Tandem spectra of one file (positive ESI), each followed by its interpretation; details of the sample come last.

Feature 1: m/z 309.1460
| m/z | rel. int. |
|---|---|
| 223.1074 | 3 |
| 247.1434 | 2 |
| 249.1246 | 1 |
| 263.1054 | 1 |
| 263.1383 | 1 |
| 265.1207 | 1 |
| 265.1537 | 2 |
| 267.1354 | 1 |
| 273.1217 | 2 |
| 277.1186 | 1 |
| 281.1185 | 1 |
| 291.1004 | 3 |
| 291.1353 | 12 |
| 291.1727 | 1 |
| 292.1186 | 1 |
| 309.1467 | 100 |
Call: Mass differences fit H2O to 291.1353, CH4O to 277.1186. Tentative formulas, best first: C13H26O6P+ 0.63; C14H22N4O2P+ 0.17. The first would be C13H25O6P as [M+H]+. Assuming C13H26O6P+: fragment formulas: 291.1353 C13H24O5P+, 277.1186 C12H22O5P+, 267.1354 C11H24O5P+, 249.1246 C11H22O4P+. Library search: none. RT 152 s.

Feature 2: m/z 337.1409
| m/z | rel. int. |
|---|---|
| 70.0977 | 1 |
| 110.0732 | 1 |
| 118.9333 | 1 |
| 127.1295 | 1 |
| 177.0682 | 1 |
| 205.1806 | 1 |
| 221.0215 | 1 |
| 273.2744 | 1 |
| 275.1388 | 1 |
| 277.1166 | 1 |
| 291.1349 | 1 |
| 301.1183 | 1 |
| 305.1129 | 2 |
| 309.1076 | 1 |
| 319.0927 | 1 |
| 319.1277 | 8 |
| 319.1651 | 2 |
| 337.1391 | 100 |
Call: Mass differences fit CH4O to 305.1129, 2 H2O to 301.1183, CH2O2 to 291.1349. No confident formula. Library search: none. RT 152 s.

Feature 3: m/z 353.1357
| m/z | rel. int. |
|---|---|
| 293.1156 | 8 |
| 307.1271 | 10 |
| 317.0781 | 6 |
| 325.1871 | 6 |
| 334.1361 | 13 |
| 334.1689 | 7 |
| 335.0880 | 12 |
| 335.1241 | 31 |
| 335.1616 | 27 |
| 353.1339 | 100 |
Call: Likely metal adduct ion. RT 153 s.

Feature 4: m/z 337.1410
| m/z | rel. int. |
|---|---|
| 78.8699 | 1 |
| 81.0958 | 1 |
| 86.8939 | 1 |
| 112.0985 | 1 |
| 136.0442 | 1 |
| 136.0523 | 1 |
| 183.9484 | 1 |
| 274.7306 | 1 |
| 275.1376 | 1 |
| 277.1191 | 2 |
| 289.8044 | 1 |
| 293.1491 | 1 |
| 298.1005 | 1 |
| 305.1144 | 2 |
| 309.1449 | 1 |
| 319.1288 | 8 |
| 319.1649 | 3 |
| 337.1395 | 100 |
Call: Mass differences fit H2O to 319.1288, CO to 309.1449, CH4O to 305.1144, C2H4O2 to 277.1191. No confident formula. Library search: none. RT 156 s.

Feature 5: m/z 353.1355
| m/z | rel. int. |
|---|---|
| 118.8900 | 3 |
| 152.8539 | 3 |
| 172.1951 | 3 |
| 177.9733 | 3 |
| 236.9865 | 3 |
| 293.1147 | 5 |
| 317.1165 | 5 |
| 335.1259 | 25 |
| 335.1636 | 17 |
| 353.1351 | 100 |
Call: Ion formula probably C19H22NaO5+. RT 158 s.

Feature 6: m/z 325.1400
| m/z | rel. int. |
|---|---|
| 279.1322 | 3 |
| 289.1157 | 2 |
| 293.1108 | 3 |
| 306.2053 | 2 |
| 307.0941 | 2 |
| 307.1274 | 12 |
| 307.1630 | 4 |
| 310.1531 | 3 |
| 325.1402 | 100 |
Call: Ion formula probably C15H21N2O6+. This scan alone may not settle the call. RT 159 s.

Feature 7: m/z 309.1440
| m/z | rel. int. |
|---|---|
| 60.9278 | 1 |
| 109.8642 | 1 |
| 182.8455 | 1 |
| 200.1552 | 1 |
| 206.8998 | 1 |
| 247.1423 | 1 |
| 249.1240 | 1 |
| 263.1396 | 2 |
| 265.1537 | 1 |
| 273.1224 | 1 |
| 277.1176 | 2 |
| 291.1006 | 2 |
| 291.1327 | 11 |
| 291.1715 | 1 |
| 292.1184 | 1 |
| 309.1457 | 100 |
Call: Mass differences fit H2O to 291.1327, CH4O to 277.1176, 2 H2O to 273.1224. Tentative formulas, best first: C15H21N2O5+ 0.91. The first would be C15H20N2O5 as [M+H]+. Assuming C15H21N2O5+: peaks explained: 291.1327 C15H19N2O4+, 277.1176 C14H17N2O4+, 273.1224 C15H17N2O3+, 265.1537 C14H21N2O3+, 247.1423 C14H19N2O2+. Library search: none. RT 163 s.

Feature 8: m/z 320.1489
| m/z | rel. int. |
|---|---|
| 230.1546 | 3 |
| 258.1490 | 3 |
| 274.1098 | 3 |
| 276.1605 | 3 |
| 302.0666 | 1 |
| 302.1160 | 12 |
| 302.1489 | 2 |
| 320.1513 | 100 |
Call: Composition C17H22NO5+; not identified further. This scan alone may not settle the call. RT 166 s.

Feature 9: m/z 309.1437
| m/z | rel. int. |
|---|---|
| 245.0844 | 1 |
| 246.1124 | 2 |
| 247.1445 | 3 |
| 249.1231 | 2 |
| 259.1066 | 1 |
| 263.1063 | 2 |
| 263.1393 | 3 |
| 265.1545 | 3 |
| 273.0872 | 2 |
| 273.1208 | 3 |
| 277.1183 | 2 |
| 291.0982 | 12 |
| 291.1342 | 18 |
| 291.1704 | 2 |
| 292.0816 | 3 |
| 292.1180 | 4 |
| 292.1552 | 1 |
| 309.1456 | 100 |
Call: Mass differences fit 2 H2O to 273.1208, CO2 to 265.1545, C2H4O2 to 249.1231. No confident formula. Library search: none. RT 167 s.

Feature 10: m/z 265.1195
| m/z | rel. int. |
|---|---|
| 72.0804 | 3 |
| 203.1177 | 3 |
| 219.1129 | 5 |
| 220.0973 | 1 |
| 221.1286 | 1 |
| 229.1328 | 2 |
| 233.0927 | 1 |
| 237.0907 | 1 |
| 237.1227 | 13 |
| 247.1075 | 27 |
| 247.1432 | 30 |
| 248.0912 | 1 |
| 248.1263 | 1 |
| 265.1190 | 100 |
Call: Mass differences fit H2O to 247.1075, CH2O2 to 219.1129. Small ions: 72.0804 C4H10N+. No confident formula. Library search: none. RT 168 s.

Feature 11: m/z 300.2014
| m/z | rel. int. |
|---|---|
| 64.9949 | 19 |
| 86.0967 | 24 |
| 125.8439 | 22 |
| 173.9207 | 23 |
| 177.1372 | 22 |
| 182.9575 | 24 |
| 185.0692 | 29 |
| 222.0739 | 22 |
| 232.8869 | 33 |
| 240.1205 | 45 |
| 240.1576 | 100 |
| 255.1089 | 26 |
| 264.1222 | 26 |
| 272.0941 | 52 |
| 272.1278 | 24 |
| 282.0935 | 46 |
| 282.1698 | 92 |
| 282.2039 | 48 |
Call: Composition C12H30NO7+; not identified further. Another ion of the same compound would help confirm this. RT 170 s.

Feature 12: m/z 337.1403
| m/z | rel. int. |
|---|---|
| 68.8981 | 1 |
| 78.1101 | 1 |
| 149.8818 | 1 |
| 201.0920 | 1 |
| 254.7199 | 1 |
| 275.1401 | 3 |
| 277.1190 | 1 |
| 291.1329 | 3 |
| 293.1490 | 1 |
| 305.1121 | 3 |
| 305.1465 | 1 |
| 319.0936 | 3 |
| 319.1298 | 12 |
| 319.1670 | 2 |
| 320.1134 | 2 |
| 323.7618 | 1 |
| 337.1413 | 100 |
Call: Mass differences fit NH3 to 320.1134, H2O to 319.1298, CO2 to 293.1490, C2H4O2 to 277.1190. Tentative formulas, best first: C14H26O7P+ 0.13. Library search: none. RT 170 s.

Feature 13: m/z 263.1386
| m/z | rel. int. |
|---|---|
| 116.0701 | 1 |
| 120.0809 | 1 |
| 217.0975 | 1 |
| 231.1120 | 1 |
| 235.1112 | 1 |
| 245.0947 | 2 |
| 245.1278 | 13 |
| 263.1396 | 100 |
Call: Mass differences fit H2O to 245.1278. Tentative formulas, best first: C14H19N2O3+ 0.93. The first would be C14H18N2O3 as [M+H]+. Assuming C14H19N2O3+: main product ions: 245.1278 C14H17N2O2+, 231.1120 C13H15N2O2+, 120.0809 C8H10N+, 116.0701 C5H10NO2+. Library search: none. RT 178 s.

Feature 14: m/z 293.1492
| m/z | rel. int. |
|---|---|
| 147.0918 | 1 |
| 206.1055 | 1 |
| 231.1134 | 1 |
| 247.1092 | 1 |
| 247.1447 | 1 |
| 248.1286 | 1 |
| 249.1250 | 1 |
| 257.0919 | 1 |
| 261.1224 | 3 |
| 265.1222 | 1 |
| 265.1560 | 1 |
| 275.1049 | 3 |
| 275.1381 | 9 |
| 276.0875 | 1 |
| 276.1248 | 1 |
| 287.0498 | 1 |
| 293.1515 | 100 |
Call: Mass differences fit H2O to 275.1381, CH4O to 261.1224. No confident formula. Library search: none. RT 179 s.

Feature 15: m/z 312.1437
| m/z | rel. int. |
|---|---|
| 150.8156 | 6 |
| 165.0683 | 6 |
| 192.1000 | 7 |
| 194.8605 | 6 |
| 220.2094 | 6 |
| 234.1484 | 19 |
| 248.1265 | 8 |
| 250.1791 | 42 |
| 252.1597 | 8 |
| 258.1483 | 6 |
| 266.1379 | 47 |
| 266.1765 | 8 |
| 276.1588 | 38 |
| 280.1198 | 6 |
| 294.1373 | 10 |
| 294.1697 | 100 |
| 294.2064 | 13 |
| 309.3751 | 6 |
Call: Ion formula probably C15H22NO6+. RT 181 s.

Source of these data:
Source given for the study: environmental samples
MS platform: LTQ Orbitrap Elite
Method: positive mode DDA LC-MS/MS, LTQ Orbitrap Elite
Setting: coastal pier, diel sampling
Extract: PPL solid-phase extraction
Material: seawater dissolved organic matter
Data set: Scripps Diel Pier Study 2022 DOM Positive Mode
